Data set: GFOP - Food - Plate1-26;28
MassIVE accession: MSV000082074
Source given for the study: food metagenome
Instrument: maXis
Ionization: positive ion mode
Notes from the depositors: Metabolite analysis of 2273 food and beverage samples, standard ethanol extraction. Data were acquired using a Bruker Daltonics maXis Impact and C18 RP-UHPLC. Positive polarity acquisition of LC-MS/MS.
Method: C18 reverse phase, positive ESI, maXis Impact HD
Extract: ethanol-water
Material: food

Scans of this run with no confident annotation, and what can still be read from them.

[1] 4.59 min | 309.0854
Dominant (50-100%):
263.080 [C16H11N2O2+]
Intermediate (10-50%):
206.082 264.083 281.091 [C16H13N2O3+]
Minor (0-10%):
180.080 205.075 [C14H9N2+] 207.089 217.074 232.061 234.077 235.085 [C15H11N2O+] 309.086 [precursor]
What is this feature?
Likely Flazin, O=C(O)c1cc2c([nH]c3ccccc32)c(-c2ccc(CO)o2)n1 (C17H12N2O4, [M+H]+).
Chance of each structure for C17H12N2O4 [M+H]+: Flazin, O=C(O)c1cc2c([nH]c3ccccc32)c(-c2ccc(CO)o2)n1 0.81 | not listed 0.19

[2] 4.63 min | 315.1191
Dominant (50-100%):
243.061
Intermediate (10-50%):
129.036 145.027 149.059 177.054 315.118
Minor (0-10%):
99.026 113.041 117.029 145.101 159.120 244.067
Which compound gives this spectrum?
Best ion formula, uncertain: C18H19O5+. This scan alone may not settle the call.

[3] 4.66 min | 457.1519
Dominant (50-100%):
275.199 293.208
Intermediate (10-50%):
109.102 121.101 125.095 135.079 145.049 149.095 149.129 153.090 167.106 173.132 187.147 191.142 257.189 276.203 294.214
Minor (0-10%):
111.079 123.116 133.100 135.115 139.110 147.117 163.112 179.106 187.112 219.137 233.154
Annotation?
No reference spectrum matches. No confident formula. By mass alone: 173.132 C13H17+, 147.117 C11H15+, 123.116 C9H15+, 121.101 C9H13+, 109.102 C8H13+.

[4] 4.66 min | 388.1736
Dominant (50-100%):
257.079 [C15H13O4+]
Intermediate (10-50%):
227.070 [C14H11O3+] 227.126 [C12H19O4+] 258.083
Minor (0-10%):
135.116 155.084 [C12H11+] 156.090 182.072 183.081 [C13H11O+] 199.038 226.059 228.074 228.127 259.086
Identity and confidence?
Ion C21H26NO6+, likely [M+NH4]+ of C21H22O6; structure open.

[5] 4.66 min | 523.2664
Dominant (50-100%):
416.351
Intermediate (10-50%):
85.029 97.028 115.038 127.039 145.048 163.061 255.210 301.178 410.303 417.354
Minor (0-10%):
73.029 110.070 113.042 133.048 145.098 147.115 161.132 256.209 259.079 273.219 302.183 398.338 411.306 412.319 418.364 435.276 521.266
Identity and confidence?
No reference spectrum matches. No confident formula. By mass alone: 161.132 C12H17+, 115.038 C5H7O3+, 85.029 C4H5O2+.

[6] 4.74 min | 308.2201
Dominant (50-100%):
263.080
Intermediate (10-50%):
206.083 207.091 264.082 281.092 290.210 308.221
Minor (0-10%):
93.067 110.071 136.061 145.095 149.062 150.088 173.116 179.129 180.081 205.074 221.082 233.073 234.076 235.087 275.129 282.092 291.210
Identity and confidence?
The ion is C18H30NO3+. This scan alone may not settle the call. Some main peaks are unassigned, so the spectrum may be mixed.

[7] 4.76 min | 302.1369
Dominant (50-100%):
112.075 [C6H10NO+] 199.038 [C12H7O3+]
Intermediate (10-50%):
131.047 153.020 161.058 [C10H9O2+] 189.054 [C11H9O3+] 201.055 [C12H9O3+] 229.051 257.044 284.129 [C17H18NO3+] 285.039
Minor (0-10%):
103.052 115.054 [C9H7+] 131.084 [C10H11+] 137.023 [C7H5O3+] 149.022 [C8H5O3+] 173.057 200.043 202.059
Best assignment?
Tentatively O=C(C1OC1C=Cc1ccc2c(c1)OCO2)N1CCCCC1 or a related isomer (C17H19NO4, [M+H]+).
Chance of each structure for C17H19NO4 [M+H]+: O=C(C1OC1C=Cc1ccc2c(c1)OCO2)N1CCCCC1 0.46 | not listed 0.54

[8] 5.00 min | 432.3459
Dominant (50-100%):
414.335 [C27H44NO2+]
Intermediate (10-50%):
112.075 [C6H10NO+] 415.338
Minor (0-10%):
161.131 273.219 416.341
What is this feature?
Tentatively CC1CNC2C(C)C3C(CC4C5CCC6CC(O)CCC6(C)C5CCC43C)OC2(O)C1 or a related isomer (C27H45NO3, [M+H]+). Likely class: Steroids and steroid derivatives.
Chance of each structure for C27H45NO3 [M+H]+: CC1CNC2C(C)C3C(CC4C5CCC6CC(O)CCC6(C)C5CCC43C)OC2(O)C1 0.25 | CC1CNC2(CC1O)OC1CC3C4CCC5CC(O)CCC5(C)C4CCC3(C)C1C2C 0.06 | Peimine, CC1CCC2N(C1)CC1C3CC4C(CC(O)C5CC(O)CCC54C)C3CCC1C2(C)O 0.03 | not listed 0.66

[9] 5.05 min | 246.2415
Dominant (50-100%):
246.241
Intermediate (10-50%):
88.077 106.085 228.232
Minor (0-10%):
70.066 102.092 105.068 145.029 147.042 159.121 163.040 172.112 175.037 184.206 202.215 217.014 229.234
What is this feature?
The ion is C14H32NO2+. This scan alone may not settle the call.

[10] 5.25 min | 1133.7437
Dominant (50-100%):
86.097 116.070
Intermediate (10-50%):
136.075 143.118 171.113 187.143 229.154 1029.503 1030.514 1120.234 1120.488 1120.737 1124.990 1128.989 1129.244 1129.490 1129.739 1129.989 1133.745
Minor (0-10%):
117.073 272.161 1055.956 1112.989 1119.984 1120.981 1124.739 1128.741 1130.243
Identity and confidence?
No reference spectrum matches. No confident formula. By mass alone: 116.070 C5H10NO2+, 86.097 C5H12N+.

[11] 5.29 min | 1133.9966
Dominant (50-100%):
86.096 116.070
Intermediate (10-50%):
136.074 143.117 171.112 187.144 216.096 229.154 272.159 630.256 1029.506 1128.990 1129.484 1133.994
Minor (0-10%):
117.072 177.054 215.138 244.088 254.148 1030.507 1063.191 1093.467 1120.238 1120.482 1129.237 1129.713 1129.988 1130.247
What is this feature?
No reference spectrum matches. No confident formula. By mass alone: 116.070 C5H10NO2+, 86.096 C5H12N+.

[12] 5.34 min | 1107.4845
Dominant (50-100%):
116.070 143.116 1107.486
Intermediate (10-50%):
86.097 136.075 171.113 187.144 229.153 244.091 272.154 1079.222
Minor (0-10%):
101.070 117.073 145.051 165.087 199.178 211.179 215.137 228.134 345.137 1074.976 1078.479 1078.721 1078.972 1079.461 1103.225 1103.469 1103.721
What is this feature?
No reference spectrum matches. No confident formula. By mass alone: 116.070 C5H10NO2+, 101.070 C4H9N2O+, 86.097 C5H12N+.

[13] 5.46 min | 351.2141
Dominant (50-100%):
137.059 [C8H9O2+]
Intermediate (10-50%):
109.101 [C8H13+] 138.062 174.121 277.177 [C17H25O3+] 351.212 [precursor]
Minor (0-10%):
95.084 [C7H11+] 110.102 111.042 [C6H7O2+] 125.057 137.090 147.077 155.107 [C9H15O2+] 156.111 161.096 [C11H13O+] 173.120 349.200
What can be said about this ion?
Best ion formula, uncertain: C20H31O5+.

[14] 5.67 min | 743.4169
Dominant (50-100%):
129.054 [C6H9O3+] 147.064 [C6H11O4+] 271.241 [C20H31+] 417.299 [C26H41O4+]
Intermediate (10-50%):
85.028 [C4H5O2+] 109.101 [C8H13+] 111.044 [C6H7O2+] 119.085 [C9H11+] 121.100 [C9H13+] 135.116 [C10H15+] 147.116 [C11H15+] 149.132 [C11H17+] 159.117 [C12H15+] 161.132 [C12H17+] 163.148 [C12H19+] 173.131 [C13H17+] 175.147 [C13H19+] 189.163 [C14H21+] 201.163 [C15H21+] 215.178 [C16H23+] 239.090 [C12H15O5+] 269.226 [C20H29+] 272.245 275.111 [C12H19O7+] 293.122 [C12H21O8+] 381.277 [C26H37O2+] 399.288 [C26H39O3+] 418.300
Identity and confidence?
Ion C38H63O14+, likely [M+H]+ of C38H62O14; structure open.

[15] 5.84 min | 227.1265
Dominant (50-100%):
155.034 [C7H7O4+] 156.040 227.126 [precursor]
Intermediate (10-50%):
169.049 [C8H9O4+] 170.057 183.064 [C9H11O4+]
Minor (0-10%):
85.029 101.022 113.023 [C5H5O3+] 124.052 125.022 [C6H5O3+] 127.038 [C6H7O3+] 128.043 140.045 141.017 141.054 152.046 157.044 171.058
Annotation?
Likely Allixin, CCCCCc1oc(C)c(OC)c(=O)c1O (C12H18O4, [M+H]+).
Chance of each structure for C12H18O4 [M+H]+: Allixin, CCCCCc1oc(C)c(OC)c(=O)c1O 0.73 | 3-butyl-4,5-dimethoxybenzene-1,2-diol, CCCCc1c(O)c(O)cc(OC)c1OC 0.03 | not listed 0.24

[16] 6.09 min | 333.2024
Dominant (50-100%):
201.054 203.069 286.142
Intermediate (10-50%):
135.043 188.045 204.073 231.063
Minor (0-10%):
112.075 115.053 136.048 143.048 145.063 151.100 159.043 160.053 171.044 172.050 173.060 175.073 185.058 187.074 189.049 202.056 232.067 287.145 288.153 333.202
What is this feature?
Best ion formula, uncertain: C20H29O4+. This scan alone may not settle the call. Some main peaks are unassigned, so the spectrum may be mixed.

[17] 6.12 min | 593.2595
Dominant (50-100%):
286.142
Intermediate (10-50%):
201.053 [C12H9O3+] 287.146 308.124
Minor (0-10%):
202.057 288.151 309.128
What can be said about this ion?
The ion is C34H38N2NaO6+. This scan alone may not settle the call.

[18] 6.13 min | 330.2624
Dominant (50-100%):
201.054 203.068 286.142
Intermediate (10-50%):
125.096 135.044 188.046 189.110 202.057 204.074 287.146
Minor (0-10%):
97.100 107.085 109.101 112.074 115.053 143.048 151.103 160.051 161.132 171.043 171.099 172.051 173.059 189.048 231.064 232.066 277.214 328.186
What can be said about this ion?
Best ion formula, uncertain: C18H36NO4+. The call may need more than this one scan. Some main peaks are unassigned, so the spectrum may be mixed.

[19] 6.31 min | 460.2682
Dominant (50-100%):
119.085 [C9H11+]
Intermediate (10-50%):
107.085 [C8H11+] 120.089 135.079 [C9H11O+]
Minor (0-10%):
111.044 129.053 [C6H9O3+] 133.065 [C9H9O+] 136.082 147.065 [C6H11O4+] 281.139 [C15H21O5+] 415.211 [C24H31O6+]
Annotation?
Best ion formula, uncertain: C26H38NO6+. This scan alone may not settle the call.
